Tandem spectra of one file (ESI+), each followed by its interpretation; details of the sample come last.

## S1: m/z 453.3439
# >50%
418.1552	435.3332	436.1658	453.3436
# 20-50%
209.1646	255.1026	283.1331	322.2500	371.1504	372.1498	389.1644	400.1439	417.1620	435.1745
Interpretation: Composition C24H45N4O4+; not identified further. This scan alone may not settle the call. Much of the strong signal is not assigned to this ion. RT 258 s.

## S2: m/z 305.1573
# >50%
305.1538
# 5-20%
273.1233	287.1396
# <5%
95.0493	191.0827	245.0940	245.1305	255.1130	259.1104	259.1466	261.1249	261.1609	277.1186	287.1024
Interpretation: Reads as calcium adduct ion (CaC12H29N2O2S+). Confidence 0.54. RT 173 s.

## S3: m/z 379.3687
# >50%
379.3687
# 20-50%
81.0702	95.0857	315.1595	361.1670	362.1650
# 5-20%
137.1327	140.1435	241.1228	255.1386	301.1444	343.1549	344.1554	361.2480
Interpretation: Small ions: 140.1435 C9H18N+, 137.1327 C10H17+, 95.0857 C7H11+, 81.0702 C6H9+. No confident formula. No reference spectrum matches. RT 352 s.

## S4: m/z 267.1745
# >50%
267.1746 [C19H23O+ (precursor)]
# 20-50%
98.9843
# 5-20%
81.0701 [C6H9+ loss of C13H14O]	93.0701 [C7H9+ loss of C12H14O]	95.0857 [C7H11+ loss of C12H12O]	107.0858 [C8H11+ loss of C11H12O]	109.1012 [C8H13+ loss of C11H10O]	119.0855 [C9H11+ loss of C10H12O]	133.1013 [C10H13+ loss of C9H10O]	159.1172 [C12H15+ loss of C7H8O]	175.1481 [C13H19+ loss of C6H4O]	207.1186	225.1282 [C16H17O+ loss of C3H6]	235.1695
Interpretation: Ion formula probably C19H23O+. Confidence 0.51. RT 624 s.

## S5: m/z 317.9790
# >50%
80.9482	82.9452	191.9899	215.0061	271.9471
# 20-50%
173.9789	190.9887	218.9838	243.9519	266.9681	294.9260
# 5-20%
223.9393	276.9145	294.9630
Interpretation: Likely inorganic or metal-containing ion. Confidence 0.65. RT 37 s.

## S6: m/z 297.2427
# >50%
95.0857 [C7H11+]	109.1014 [C8H13+ loss of C10H20O3]	121.1015 [C9H13+ loss of C9H20O3]	133.1016 [C10H13+ loss of C8H20O3]	279.2324 [C18H31O2+ loss of H2O]
# 20-50%
81.0701 [C6H9+]	93.0699 [C7H9+]	107.0856 [C8H11+ loss of C10H22O3]	127.1117 [C8H15O+ loss of C10H18O2]	135.1170 [C10H15+ loss of C8H18O3]	145.1016 [C11H13+ loss of C7H20O3]	151.1121 [C10H15O+ loss of C8H18O2]	237.1643	279.1726
Interpretation: Likely the lipid FA 18:2;O (C18H32O3, [M+H]+). Confidence 0.80. RT 626 s.

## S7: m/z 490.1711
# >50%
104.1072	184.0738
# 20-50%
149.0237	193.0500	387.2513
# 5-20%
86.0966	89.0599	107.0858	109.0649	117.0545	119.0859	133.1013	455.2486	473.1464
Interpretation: Small ions: 133.1013 C10H13+, 119.0859 C9H11+, 117.0545 C5H9O3+, 109.0649 C7H9O+, 107.0858 C8H11+, 104.1072 C5H14NO+, 89.0599 C4H9O2+, 86.0966 C5H12N+. Commonly read as 104.1072 (choline), 89.0599 (polyethylene glycol unit), though other structures fit. No confident formula. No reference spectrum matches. RT 547 s.

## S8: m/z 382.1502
# >50%
347.1140 [C18H19O7+ loss of H2O + NH3]	347.1508	364.1400 [C18H22NO7+ loss of H2O]	365.1264	365.1638
# 20-50%
125.0599 [C7H9O2+]	283.1334	301.1078 [C17H17O5+ loss of CH7NO3]	301.1439	319.1196	329.1022 [C18H17O6+ loss of 2 H2O + NH3]	329.1393	346.1307	382.1509 [C18H24NO8+ (precursor)]
Interpretation: Composition C18H24NO8+; not identified further. Confidence 1.00. RT 219 s.

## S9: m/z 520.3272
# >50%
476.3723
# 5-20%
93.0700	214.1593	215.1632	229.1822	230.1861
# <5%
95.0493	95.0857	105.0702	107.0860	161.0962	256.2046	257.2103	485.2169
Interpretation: Ion formula probably C29H46NO7+. The call may need more than this one scan. Much of the strong signal is not assigned to this ion. RT 489 s.

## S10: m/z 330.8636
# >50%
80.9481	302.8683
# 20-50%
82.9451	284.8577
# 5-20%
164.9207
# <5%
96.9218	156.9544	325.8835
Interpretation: Likely inorganic or metal-containing ion. Confidence 0.80. RT 45 s.

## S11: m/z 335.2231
# >50%
89.0599	133.0861
# 5-20%
80.0547	87.0443 [C4H7O2+]	102.0677	124.0810	155.0991	177.1124
# <5%
146.0939	199.1262	221.1387	283.1751	303.1338	317.1458
Interpretation: Likely formula C20H30O4 ([M+H]+, ion C20H31O4+). Confidence 0.77. RT 270 s.
Candidates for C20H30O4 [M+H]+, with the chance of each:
  Prostaglandin J2, CCCCCC(O)C=CC1C(=O)C=CC1CC=CCCCC(=O)O: 0.28
  other: 0.72

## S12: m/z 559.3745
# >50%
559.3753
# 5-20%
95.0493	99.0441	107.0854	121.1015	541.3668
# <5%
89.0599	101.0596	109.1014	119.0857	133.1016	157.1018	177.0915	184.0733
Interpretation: Small ions: 157.1018 C12H13+, 133.1016 C10H13+, 121.1015 C9H13+, 119.0857 C9H11+, 109.1014 C8H13+, 107.0854 C8H11+, 101.0596 C5H9O2+, 99.0441 C5H7O2+, 95.0493 C6H7O+, 89.0599 C4H9O2+. Commonly read as 89.0599 (polyethylene glycol unit), though other structures fit. No confident formula. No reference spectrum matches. RT 469 s.

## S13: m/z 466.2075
# >50%
385.1646 [C22H25O6+ loss of CH7NO3]	403.1736	413.2024	431.1612	431.2113	449.1742
# 20-50%
109.0649 [C7H9O+]	325.1435 [C20H21O4+ loss of C3H11NO5]	339.1594 [C21H23O4+ loss of C2H9NO5]	367.1938	385.2025	389.1578	395.1885	413.1559
Interpretation: Likely formula C23H28O9 ([M+NH4]+, ion C23H32NO9+). Confidence 0.91. RT 384 s.

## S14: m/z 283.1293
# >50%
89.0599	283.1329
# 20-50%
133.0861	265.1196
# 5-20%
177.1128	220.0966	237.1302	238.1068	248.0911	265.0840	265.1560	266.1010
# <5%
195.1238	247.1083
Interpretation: Losses from the precursor: H2O to 265.1196. Ranked ion formulas (unconfirmed): C13H19N2O5+ (58% of fragment height). If right, neutral C13H18N2O5, [M+H]+. If C13H19N2O5+: peaks explained: 265.1196 C13H17N2O4+, 248.0911 C13H14NO4+, 247.1083 C13H15N2O3+, 238.1068 C12H16NO4+, 220.0966 C12H14NO3+, 133.0861 C6H13O3+, 89.0599 C4H9O2+. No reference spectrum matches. RT 118 s.

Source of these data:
Source given for the study: Ocean Environmental Samples
Instrument: Q Exactive
Study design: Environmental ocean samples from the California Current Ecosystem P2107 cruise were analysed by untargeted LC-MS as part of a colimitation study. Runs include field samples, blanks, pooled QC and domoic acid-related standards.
Sample metadata: method: Q Exactive
Data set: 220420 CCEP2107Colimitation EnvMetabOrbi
